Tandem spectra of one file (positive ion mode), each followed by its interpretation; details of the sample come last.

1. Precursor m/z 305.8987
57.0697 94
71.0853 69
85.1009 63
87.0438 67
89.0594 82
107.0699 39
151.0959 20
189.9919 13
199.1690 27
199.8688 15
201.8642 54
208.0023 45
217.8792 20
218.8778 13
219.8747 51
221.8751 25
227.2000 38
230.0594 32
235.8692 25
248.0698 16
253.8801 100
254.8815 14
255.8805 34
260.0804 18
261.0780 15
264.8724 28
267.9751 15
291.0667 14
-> Reads as inorganic or metal-containing ion. A better scan would help confirm this. (p = 0.78). Retention 3.5 min.

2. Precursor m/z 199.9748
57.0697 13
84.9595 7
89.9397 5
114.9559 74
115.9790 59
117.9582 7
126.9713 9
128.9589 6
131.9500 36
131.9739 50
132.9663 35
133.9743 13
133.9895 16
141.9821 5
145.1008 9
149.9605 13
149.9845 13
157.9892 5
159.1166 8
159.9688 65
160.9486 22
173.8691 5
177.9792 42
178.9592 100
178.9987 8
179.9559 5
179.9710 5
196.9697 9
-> Reads as inorganic or metal-containing ion. (p = 0.80). Retention 3.5 min.

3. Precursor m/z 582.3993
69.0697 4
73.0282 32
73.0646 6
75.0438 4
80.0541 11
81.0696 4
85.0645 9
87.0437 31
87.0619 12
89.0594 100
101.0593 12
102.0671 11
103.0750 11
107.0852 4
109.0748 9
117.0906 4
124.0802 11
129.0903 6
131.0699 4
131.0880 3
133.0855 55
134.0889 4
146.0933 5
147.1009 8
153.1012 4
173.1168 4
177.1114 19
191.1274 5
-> Ranked ion formulas (unconfirmed): C32H56NO8+ (83% of fragment height). Fragments with one fitting formula: 133.0855 C6H13O3+, 101.0593 C5H9O2+, 89.0594 C4H9O2+, 87.0437 C4H7O2+, 73.0282 C3H5O2+. Often a marker: 133.0855 (polyethylene glycol unit), 89.0594 (polyethylene glycol unit); isomers are possible. Retention 3.5 min.

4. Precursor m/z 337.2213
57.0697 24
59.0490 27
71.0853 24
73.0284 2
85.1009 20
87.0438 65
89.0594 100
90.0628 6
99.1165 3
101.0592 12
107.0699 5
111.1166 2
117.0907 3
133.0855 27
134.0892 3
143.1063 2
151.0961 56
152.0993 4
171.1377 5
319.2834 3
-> Main product ions: 151.0961 C6H15O4+, 89.0594 C4H9O2+, 87.0438 C4H7O2+, 59.0490 C3H7O+. Ion C16H33O7+, likely [M+H]+ of C16H32O7; structure open. (p = 0.88). Retention 3.5 min.

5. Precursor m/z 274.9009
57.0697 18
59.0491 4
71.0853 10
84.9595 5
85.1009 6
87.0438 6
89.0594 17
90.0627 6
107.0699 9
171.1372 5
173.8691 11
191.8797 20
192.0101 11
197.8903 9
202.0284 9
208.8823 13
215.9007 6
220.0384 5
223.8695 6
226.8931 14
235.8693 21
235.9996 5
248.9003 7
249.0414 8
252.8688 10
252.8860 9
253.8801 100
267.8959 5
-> Fragments with one fitting formula: 71.0853 C5H11+, 57.0697 C4H9+. Retention 3.5 min.

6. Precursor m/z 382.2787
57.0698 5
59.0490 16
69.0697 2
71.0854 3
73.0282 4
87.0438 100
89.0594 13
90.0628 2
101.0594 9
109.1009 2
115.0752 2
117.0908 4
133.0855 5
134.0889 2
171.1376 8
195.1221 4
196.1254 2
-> Fragment formulas: 101.0594 C5H9O2+, 89.0594 C4H9O2+, 87.0438 C4H7O2+, 59.0490 C3H7O+. Ion C18H40NO7+, likely [M+NH4]+ of C18H36O7; structure open. (p = 0.89). Retention 3.5 min.

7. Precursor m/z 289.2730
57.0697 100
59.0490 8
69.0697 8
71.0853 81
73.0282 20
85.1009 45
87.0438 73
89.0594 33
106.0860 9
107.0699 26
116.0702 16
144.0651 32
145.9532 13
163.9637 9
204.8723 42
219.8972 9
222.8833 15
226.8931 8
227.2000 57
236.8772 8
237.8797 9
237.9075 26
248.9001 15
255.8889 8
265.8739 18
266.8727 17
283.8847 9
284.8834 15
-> Peaks explained: 227.2000 C14H27O2+, 107.0699 C4H11O3+, 87.0438 C4H7O2+, 85.1009 C6H13+, 71.0853 C5H11+, 57.0697 C4H9+. Ion C17H37O3+, likely [M+H]+ of C17H36O3; structure open. (p = 0.84). Retention 3.5 min.

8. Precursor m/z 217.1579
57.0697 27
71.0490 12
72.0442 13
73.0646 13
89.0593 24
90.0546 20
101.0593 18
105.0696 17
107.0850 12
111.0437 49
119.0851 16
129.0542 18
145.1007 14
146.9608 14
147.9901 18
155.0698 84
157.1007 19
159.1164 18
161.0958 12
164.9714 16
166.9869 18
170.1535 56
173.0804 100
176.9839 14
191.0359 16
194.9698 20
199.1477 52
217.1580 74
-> Assigned ions: 199.1477 C15H19+, 157.1007 C12H13+, 57.0697 C4H9+. Best ion formula, uncertain: C15H21O+. Much of the strong signal is not assigned to this ion. Retention 3.5 min.

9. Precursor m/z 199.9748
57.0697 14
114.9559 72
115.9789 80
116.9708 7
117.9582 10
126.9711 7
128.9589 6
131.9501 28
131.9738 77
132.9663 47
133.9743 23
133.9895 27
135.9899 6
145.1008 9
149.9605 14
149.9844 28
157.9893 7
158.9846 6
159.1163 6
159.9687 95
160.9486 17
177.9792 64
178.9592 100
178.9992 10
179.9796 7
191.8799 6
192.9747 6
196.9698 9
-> Reads as inorganic or metal-containing ion. (p = 0.80). Retention 3.5 min.

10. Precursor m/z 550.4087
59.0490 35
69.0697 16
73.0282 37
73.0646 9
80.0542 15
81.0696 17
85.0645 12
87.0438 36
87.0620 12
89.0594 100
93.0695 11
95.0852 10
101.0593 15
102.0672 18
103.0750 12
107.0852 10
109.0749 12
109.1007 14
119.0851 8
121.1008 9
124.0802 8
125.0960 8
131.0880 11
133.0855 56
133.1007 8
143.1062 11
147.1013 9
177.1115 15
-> Fragments with one fitting formula: 133.0855 C6H13O3+, 89.0594 C4H9O2+, 87.0438 C4H7O2+, 73.0282 C3H5O2+, 59.0490 C3H7O+. Often a marker: 133.0855 (polyethylene glycol unit), 89.0594 (polyethylene glycol unit); isomers are possible. Retention 3.5 min.

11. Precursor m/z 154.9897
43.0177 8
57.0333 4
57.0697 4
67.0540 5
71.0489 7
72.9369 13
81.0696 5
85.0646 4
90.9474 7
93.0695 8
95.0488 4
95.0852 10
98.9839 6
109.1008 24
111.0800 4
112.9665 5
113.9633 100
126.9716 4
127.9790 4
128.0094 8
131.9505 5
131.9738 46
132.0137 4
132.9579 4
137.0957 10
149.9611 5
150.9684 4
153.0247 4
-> Reads as iron adduct ion (FeC4H7N2O+). (p = 0.95). Retention 3.5 min.

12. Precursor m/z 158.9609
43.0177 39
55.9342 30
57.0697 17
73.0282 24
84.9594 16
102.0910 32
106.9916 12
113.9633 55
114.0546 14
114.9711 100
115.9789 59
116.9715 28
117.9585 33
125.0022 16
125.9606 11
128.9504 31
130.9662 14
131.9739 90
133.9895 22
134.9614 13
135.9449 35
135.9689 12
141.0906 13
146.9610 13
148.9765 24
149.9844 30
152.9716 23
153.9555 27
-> Reads as iron adduct ion (FeC3H5NO3+). (p = 0.96). Retention 3.5 min.

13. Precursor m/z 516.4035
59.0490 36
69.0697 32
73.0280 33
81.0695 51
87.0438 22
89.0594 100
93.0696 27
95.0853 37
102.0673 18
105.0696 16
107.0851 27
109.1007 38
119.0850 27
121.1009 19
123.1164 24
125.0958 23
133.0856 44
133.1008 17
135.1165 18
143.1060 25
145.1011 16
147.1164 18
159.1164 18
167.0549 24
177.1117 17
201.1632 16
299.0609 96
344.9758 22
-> Fragments with one fitting formula: 133.0856 C6H13O3+, 109.1007 C8H13+, 95.0853 C7H11+, 89.0594 C4H9O2+, 81.0695 C6H9+. Often a marker: 133.0856 (polyethylene glycol unit), 89.0594 (polyethylene glycol unit); isomers are possible. Retention 3.5 min.

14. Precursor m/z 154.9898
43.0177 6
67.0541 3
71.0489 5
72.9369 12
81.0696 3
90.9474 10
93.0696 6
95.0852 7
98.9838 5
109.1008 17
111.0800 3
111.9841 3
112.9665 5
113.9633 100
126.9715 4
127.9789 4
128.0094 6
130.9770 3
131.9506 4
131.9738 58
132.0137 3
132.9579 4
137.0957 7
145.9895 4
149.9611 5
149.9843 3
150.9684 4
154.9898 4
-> Reads as iron adduct ion (FeC4H7N2O+). (p = 0.92). Retention 3.5 min.

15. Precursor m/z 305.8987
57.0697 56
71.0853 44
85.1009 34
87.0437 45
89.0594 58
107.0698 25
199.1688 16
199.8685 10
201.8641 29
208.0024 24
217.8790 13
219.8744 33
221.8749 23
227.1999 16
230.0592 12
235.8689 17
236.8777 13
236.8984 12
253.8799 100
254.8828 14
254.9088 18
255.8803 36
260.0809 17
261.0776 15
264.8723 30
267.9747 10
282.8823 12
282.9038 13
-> Reads as inorganic or metal-containing ion. A better scan would help confirm this. (p = 0.78). Retention 3.5 min.

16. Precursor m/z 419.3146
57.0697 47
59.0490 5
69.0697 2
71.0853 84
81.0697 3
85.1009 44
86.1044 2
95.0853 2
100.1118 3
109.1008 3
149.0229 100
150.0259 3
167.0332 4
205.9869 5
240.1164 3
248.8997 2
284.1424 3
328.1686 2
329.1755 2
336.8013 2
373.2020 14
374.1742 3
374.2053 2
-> Ranked ion formulas (unconfirmed): C26H43O4+ (69% of fragment height). Fragments with one fitting formula: 85.1009 C6H13+, 71.0853 C5H11+, 57.0697 C4H9+. Retention 3.5 min.

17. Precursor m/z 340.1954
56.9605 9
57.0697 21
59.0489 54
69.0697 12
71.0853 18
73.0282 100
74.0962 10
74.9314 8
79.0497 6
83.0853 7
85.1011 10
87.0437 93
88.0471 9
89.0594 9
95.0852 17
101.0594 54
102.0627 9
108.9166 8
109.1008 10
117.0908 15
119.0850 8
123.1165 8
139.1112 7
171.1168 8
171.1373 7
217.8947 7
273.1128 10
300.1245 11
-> Peaks explained: 87.0437 C4H7O2+, 73.0282 C3H5O2+. Ion C14H30NO8+, likely [M+NH4]+ of C14H26O8; structure open. (p = 0.85). Retention 3.5 min.

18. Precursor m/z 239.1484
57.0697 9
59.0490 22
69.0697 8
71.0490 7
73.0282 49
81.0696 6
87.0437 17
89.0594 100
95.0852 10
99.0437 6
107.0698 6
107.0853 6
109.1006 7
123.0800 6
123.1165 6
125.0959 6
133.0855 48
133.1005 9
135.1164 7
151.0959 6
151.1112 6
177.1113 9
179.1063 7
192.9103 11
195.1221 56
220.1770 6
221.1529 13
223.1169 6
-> Assigned ions: 195.1221 C8H19O5+, 89.0594 C4H9O2+, 73.0282 C3H5O2+. Tentatively pentaethylene glycol, OCCOCCOCCOCCOCCO or a related isomer (C10H22O6, [M+H]+). Likely class: Organooxygen compounds. (p = 0.55). Retention 3.5 min.
Ranked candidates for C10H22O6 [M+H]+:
- pentaethylene glycol, OCCOCCOCCOCCOCCO, p=0.42
- not listed, p=0.58

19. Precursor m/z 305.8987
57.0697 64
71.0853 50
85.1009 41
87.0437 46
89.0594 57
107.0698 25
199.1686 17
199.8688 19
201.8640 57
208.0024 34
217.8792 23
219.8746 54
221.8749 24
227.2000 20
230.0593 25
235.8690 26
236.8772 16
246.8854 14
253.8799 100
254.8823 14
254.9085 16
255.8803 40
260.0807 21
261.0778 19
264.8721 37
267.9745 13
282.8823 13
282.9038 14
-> Reads as inorganic or metal-containing ion. A better scan would help confirm this. (p = 0.78). Retention 3.5 min.

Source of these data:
Species: Archangium primigenium
Mass spectrometer: Orbitrap Fusion
Sample: method: Orbitrap Fusion
Study: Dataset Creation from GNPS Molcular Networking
